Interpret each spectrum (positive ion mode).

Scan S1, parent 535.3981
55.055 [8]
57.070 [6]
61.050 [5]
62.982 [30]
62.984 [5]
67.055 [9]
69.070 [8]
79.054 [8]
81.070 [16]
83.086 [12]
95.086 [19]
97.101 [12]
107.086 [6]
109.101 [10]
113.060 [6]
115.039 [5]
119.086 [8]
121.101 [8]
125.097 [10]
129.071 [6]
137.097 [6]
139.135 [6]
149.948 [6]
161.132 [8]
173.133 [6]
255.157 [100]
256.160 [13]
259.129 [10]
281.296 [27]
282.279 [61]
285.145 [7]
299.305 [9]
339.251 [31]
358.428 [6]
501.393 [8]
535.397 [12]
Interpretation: Low-mass fragments fit 173.133 C13H17+, 161.132 C12H17+, 137.097 C9H13O+, 125.097 C8H13O+, 121.101 C9H13+, 119.086 C9H11+, 115.039 C5H7O3+, 113.060 C6H9O2+, 109.101 C8H13+, 107.086 C8H11+, 97.101 C7H13+, 95.086 C7H11+, 83.086 C6H11+, 81.070 C6H9+, 79.054 C6H7+, 69.070 C5H9+, 67.055 C5H7+, 55.055 C4H7+. No formula scored well. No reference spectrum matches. It comes off at 6.9 min.

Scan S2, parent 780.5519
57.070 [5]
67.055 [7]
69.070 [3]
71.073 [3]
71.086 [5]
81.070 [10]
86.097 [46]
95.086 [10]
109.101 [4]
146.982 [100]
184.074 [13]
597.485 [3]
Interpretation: Likely formula C42H80NO8P ([M+Na]+, ion C42H80NNaO8P+). Class: Glycerophospholipids. It comes off at 7.0 min.
Fragment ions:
146.982 = C2H5NaO4P+
109.101 = C8H13+
95.086 = C7H11+
86.097 = C5H12N+
81.070 = C6H9+
71.086 = C5H11+
67.055 = C5H7+
57.070 = C4H9+

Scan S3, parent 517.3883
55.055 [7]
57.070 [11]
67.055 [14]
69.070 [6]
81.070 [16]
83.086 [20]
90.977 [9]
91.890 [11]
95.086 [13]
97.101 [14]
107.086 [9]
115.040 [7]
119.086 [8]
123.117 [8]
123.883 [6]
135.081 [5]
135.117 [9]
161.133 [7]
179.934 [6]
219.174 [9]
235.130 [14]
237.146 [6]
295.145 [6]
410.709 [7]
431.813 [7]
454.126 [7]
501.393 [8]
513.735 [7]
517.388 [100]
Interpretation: Tentative composition C32H53O5+. A better scan would help confirm this. It comes off at 7.0 min.
Fragment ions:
517.388 = precursor
219.174 = C15H23O+
161.133 = C12H17+
135.117 = C10H15+
135.081 = C9H11O+
123.117 = C9H15+
119.086 = C9H11+
115.040 = C5H7O3+
107.086 = C8H11+
97.101 = C7H13+
95.086 = C7H11+
83.086 = C6H11+
81.070 = C6H9+
69.070 = C5H9+
67.055 = C5H7+
57.070 = C4H9+
55.055 = C4H7+

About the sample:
Organism or sample type: Homo sapiens
Acquired on: Q Exactive
Study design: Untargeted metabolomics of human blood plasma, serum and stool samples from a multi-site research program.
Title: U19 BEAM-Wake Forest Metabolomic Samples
Keywords: Serum, Plasma, Fecal
